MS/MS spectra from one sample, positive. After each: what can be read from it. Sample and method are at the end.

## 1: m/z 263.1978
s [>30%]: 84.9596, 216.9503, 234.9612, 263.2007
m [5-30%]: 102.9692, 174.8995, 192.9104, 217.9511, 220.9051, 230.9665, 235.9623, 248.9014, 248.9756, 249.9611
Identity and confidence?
Likely inorganic or metal-containing ion. Elutes at 893 s.

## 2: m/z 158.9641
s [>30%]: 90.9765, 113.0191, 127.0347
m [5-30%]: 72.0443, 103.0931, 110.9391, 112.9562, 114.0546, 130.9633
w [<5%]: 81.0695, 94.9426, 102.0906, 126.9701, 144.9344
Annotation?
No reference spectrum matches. No formula scored well. Elutes at 895 s.

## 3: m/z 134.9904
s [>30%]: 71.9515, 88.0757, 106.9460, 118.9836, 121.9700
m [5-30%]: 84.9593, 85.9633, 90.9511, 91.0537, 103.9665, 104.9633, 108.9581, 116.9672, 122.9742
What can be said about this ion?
Likely inorganic or metal-containing ion. Elutes at 895 s.

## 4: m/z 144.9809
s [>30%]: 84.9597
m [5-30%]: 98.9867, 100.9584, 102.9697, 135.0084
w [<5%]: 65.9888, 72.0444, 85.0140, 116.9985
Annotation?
Likely inorganic or metal-containing ion. Elutes at 898 s.

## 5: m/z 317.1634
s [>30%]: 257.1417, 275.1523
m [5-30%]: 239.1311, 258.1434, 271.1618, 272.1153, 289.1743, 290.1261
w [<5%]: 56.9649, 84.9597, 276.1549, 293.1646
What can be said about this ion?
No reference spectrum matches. No formula scored well. Mass differences fit C2H2O to 275.1523, C2H4O2 to 257.1417. Elutes at 905 s.

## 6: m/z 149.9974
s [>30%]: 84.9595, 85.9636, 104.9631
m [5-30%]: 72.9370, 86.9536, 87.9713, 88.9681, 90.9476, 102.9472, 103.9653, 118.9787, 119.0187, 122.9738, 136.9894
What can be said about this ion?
Likely inorganic or metal-containing ion. Elutes at 910 s.

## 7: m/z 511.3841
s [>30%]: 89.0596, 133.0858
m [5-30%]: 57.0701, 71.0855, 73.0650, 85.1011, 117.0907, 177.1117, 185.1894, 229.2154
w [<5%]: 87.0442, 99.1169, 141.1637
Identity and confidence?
Peaks explained: 133.0858 C6H13O3+, 89.0596 C4H9O2+. [M+H]+ of C26H54O9; a weak lead is CCCCCCCCCCOCCOCCOCCOCCOCCOCCOCCOCCO or something close to it. Class: Organooxygen compounds. Elutes at 899 s.
Chance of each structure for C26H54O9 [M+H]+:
- CCCCCCCCCCOCCOCCOCCOCCOCCOCCOCCOCCO 0.62
- other 0.38

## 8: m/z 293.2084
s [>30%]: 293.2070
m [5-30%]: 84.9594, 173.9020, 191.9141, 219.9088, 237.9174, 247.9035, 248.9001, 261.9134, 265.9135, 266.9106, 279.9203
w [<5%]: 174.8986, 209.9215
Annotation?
Likely inorganic or metal-containing ion. Elutes at 897 s.

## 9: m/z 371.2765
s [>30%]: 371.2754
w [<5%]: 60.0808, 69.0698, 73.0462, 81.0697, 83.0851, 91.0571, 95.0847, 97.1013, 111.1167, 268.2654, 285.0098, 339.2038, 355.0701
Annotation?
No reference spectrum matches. No formula scored well. Elutes at 910 s.

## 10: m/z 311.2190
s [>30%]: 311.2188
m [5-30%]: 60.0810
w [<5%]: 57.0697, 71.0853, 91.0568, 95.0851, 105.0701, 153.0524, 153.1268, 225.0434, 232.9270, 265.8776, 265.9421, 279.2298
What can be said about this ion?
Peaks explained: 153.0524 C6H10NaO3+, 95.0851 C7H11+, 71.0853 C5H11+, 57.0697 C4H9+. C16H32NaO4+; most likely C16H32O4 as [M+Na]+. No structure assigned. Elutes at 905 s.

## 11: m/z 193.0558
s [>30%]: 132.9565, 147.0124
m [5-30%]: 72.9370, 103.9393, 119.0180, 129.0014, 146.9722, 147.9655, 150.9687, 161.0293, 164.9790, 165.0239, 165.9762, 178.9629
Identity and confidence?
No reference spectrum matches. No formula scored well. Mass differences fit C2H4 to 165.0239, CH4O to 161.0293. Elutes at 915 s.

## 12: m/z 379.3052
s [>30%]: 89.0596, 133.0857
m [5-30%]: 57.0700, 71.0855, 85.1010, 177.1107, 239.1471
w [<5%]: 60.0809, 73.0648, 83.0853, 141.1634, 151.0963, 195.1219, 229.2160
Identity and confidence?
Assigned ions: 133.0857 C6H13O3+, 89.0596 C4H9O2+, 85.1010 C6H13+. [M+H]+ of C20H42O6; a weak lead is 2-[2-[2-[2-(2-decoxyethoxy)ethoxy]ethoxy]ethoxy]ethanol, CCCCCCCCCCOCCOCCOCCOCCOCCO or something close to it. Class: Organooxygen compounds. Elutes at 894 s.
Chance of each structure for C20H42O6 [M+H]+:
- 2-[2-[2-[2-(2-decoxyethoxy)ethoxy]ethoxy]ethoxy]ethanol, CCCCCCCCCCOCCOCCOCCOCCOCCO 0.63
- CCCCCCC(C)CCOCCOCCOCCOCCOCCO 0.03
- other 0.34

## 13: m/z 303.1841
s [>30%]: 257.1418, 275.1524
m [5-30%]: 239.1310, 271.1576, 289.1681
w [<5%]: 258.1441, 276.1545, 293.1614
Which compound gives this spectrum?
Likely metal adduct ion. Elutes at 905 s.

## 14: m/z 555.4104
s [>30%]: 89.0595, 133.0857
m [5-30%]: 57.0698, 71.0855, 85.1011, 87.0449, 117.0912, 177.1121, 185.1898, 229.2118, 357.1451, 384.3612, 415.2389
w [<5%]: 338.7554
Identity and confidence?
Assigned ions: 177.1121 C8H17O4+, 133.0857 C6H13O3+, 89.0595 C4H9O2+, 85.1011 C6H13+, 71.0855 C5H11+, 57.0698 C4H9+. [M+H]+ of C28H58O10; a weak lead is CCCCCCCCCCOCCOCCOCCOCCOCCOCCOCCOCCOCCO or something close to it. Class: Organooxygen compounds. Elutes at 903 s.
Chance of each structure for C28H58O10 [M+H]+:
- CCCCCCCCCCOCCOCCOCCOCCOCCOCCOCCOCCOCCO 0.51
- CC(C)CCCCCCCOCCOCCOCCOCCOCCOCCOCCOCCOCCO 0.06
- other 0.43

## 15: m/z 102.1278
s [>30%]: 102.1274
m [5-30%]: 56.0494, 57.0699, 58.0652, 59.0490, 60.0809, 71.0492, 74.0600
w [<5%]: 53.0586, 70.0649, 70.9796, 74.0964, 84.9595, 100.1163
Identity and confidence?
The ion is C6H16N+. Elutes at 917 s.

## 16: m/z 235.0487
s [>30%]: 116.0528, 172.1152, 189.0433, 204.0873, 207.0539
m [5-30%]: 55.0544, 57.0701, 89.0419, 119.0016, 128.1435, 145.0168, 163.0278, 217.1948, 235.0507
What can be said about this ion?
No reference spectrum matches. No formula scored well. Mass differences fit CO to 207.0539, CH2O2 to 189.0433. Elutes at 894 s.

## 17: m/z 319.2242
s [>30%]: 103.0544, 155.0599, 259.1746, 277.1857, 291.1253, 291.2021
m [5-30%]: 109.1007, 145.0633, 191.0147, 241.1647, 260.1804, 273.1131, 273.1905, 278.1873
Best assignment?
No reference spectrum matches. No formula scored well. Elutes at 907 s.

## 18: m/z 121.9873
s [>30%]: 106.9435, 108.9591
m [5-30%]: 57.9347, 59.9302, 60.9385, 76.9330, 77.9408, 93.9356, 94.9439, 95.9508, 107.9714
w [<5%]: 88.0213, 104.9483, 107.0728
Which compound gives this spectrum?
Likely inorganic or metal-containing ion. Elutes at 917 s.

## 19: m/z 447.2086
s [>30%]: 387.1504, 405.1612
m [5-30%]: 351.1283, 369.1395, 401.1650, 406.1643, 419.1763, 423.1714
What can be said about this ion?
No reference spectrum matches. No formula scored well. Mass differences fit C2H4 to 419.1763, C3H6 to 405.1612. Elutes at 917 s.

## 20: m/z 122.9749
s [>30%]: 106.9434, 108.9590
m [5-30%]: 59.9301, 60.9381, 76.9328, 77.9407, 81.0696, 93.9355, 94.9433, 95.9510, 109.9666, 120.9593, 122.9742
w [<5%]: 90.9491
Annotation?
Likely inorganic or metal-containing ion. Elutes at 899 s.

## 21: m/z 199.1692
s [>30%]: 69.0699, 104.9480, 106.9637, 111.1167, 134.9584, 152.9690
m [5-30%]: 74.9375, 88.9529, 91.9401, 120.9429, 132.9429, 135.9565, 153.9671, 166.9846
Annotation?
The ion is C12H23O2+. Possibly formed in the source. Some main peaks are unassigned, so the spectrum may be mixed. Elutes at 900 s.

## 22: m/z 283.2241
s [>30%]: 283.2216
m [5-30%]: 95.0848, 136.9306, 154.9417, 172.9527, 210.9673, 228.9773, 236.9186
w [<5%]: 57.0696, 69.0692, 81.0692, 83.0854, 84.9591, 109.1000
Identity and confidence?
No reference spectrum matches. No formula scored well. Elutes at 915 s.

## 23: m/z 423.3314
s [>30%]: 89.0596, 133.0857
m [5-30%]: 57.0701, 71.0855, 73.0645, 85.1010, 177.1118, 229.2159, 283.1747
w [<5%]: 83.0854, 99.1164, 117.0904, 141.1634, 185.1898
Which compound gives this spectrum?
Assigned ions: 133.0857 C6H13O3+, 89.0596 C4H9O2+, 85.1010 C6H13+, 71.0855 C5H11+. [M+H]+ of C22H46O7; a weak lead is CCCCCCCCCCOCCOCCOCCOCCOCCOCCO or something close to it. Class: Organooxygen compounds. Elutes at 896 s.
Chance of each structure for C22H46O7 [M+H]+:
- CCCCCCCCCCOCCOCCOCCOCCOCCOCCO 0.60
- other 0.40

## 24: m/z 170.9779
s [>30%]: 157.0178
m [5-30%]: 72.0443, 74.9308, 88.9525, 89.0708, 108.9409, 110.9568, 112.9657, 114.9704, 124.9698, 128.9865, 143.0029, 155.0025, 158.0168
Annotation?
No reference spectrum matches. No formula scored well. Mass differences fit C2H4O2 to 110.9568. Elutes at 904 s.

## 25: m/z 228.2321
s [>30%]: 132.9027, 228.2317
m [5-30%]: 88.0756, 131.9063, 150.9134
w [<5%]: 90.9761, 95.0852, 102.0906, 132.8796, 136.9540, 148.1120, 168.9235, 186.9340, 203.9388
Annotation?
Peaks explained: 102.0906 C5H12NO+, 88.0756 C4H10NO+. Ion formula probably C14H30NO+. Elutes at 912 s.

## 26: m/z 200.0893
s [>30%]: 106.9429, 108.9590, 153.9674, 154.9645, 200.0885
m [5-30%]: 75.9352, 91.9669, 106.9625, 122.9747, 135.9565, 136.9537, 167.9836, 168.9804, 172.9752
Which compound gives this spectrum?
Likely inorganic or metal-containing ion. Elutes at 909 s.

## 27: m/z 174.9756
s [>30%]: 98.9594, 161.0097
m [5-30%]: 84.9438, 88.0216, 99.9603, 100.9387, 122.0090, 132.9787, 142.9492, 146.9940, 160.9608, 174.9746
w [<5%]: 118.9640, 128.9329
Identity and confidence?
Likely inorganic or metal-containing ion. Elutes at 903 s.

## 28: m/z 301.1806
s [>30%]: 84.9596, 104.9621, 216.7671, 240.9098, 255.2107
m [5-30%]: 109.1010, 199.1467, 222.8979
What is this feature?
Fragment formulas: 109.1010 C8H13+, 104.9621 H2NaO3S+. C14H30NaO3S+; most likely C14H30O3S as [M+Na]+. No structure assigned. Elutes at 910 s.

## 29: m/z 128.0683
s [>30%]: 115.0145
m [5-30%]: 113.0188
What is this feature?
The ion is C4H11NNaO2+. Another ion of the same compound would help confirm this. Some main peaks are unassigned, so the spectrum may be mixed. Elutes at 918 s.

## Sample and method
Organism: Mus musculus
Acquired on: Q Exactive HF
Study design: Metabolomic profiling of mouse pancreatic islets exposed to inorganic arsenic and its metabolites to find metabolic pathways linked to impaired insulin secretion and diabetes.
Run details: material: pancreatic islets
Study: Metabolomics Workbench ST001314 - GNPS Metabolomic Profiles of Pancreatic b-Cells and Islets Exposed to Arsenic, Islets (part-II)
Keywords: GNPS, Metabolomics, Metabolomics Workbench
